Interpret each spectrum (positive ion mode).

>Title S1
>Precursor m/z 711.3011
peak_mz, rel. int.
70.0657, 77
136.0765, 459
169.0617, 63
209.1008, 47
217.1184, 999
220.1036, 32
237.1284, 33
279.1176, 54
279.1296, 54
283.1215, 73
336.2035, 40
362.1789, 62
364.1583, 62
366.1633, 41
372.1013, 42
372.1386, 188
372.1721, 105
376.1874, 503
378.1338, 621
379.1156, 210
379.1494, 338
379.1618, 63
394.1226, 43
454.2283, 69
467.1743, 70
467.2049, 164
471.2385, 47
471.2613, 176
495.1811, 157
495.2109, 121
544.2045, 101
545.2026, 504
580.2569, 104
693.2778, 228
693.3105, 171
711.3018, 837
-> Small ions: 136.0765 C8H10NO+, 70.0657 C4H8N+. Possible markers: 136.0765 (tyrosine immonium). No confident formula. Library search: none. RT = 9.1 min

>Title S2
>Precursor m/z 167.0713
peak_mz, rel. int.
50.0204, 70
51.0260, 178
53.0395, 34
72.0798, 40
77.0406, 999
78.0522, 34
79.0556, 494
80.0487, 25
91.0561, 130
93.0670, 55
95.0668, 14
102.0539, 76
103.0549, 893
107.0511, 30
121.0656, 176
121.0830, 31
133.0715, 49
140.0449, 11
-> Likely formula C9H10O3 ([M+H]+, ion C9H11O3+). RT = 9.1 min

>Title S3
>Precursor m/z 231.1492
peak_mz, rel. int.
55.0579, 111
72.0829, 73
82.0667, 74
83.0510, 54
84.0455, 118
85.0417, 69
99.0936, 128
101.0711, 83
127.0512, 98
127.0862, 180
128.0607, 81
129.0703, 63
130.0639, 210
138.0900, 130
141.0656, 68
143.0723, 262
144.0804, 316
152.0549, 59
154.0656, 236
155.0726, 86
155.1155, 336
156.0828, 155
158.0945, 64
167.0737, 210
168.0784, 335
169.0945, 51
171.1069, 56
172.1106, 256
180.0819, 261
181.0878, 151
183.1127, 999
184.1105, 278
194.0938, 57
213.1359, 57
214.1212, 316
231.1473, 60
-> Tentative composition C14H19N2O+. RT = 9.1 min

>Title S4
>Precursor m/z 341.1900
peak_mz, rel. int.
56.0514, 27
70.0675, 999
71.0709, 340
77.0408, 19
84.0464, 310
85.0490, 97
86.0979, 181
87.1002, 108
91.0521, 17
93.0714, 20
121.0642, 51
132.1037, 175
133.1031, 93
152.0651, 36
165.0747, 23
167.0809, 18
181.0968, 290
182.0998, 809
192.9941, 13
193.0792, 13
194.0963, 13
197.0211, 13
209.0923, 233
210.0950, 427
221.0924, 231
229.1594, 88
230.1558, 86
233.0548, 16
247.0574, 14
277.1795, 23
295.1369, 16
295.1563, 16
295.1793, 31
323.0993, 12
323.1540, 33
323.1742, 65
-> Composition C16H26N3O5+; not identified further. What was isolated is the M+1 isotope of that ion. RT = 9.1 min

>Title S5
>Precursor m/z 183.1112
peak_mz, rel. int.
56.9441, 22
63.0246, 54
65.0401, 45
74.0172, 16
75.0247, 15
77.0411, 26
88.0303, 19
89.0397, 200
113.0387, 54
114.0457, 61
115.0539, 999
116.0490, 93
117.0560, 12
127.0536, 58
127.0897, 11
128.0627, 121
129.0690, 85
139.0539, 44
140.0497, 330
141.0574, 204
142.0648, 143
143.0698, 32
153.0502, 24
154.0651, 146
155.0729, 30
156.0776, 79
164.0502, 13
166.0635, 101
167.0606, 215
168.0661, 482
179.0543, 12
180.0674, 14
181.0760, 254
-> Tentative composition C9H15N2O2+. May be an in-source fragment. RT = 9.1 min

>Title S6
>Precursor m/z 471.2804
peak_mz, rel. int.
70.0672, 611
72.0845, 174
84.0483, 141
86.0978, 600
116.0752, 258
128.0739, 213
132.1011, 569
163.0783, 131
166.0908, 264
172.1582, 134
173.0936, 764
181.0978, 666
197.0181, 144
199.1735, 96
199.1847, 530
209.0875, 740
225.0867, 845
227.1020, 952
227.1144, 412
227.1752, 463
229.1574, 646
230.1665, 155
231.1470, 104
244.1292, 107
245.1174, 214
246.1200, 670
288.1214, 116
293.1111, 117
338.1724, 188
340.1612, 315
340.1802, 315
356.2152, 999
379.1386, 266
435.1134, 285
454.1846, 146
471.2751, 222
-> Tentative composition C22H39N4O7+. Estimated probability 0.67. RT = 9.2 min.
Peak assignments: 340.1802 = C20H24N2O3+•; 340.1612 = C16H24N2O6+•; 338.1724 = C16H24N3O5+; 293.1111 = C9H17N4O7+; 288.1214 = C13H20O7+•; 245.1174 = C15H17O3+; 244.1292 = C10H18N3O4+; 227.1752 = C12H23N2O2+; 227.1144 = C9H15N4O3+; 227.1020 = C10H15N2O4+; 225.0867 = C10H13N2O4+; 209.0875 = C5H13N4O5+; 197.0181 = C7H5N2O5+; 181.0978 = C9H13N2O2+; 173.0936 = C10H11N3+•; 132.1011 = C6H14NO2+

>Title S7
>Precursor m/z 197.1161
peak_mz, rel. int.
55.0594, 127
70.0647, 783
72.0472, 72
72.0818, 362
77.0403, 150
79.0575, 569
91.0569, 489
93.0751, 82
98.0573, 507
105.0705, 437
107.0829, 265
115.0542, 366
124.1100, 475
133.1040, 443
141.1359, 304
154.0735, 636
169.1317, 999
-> Small ions: 105.0705 C8H9+, 72.0818 C4H10N+. No confident formula. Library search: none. RT = 9.1 min

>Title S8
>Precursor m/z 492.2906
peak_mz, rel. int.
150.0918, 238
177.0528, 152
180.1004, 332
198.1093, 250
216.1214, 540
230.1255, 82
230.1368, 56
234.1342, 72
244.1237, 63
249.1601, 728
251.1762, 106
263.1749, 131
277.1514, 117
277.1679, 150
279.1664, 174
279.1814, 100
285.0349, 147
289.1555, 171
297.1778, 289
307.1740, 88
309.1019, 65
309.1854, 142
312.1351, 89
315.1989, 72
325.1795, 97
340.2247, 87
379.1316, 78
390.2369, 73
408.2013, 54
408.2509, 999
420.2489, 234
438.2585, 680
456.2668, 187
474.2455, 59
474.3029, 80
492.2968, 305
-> Tentative composition C22H42N3O9+. Estimated probability 0.68. RT = 9.1 min.
Peak assignments: 492.2968 = C22H42N3O9+ (precursor); 438.2585 = C22H36N3O6+; 420.2489 = C22H34N3O5+; 408.2509 = C21H34N3O5+; 390.2369 = C21H32N3O4+; 307.1740 = C14H27O7+; 279.1814 = C13H27O6+; 263.1749 = C15H23N2O2+; 251.1762 = C14H23N2O2+; 249.1601 = C14H21N2O2+; 234.1342 = C10H20NO5+; 216.1214 = C10H18NO4+; 198.1093 = C5H16N3O5+; 177.0528 = C8H7N3O2+•; 150.0918 = C9H12NO+

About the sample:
Source given for the study: vinegar
MS platform: Agilent 5977B,  TripleTOF5600
Material: commercial vinegar
Project: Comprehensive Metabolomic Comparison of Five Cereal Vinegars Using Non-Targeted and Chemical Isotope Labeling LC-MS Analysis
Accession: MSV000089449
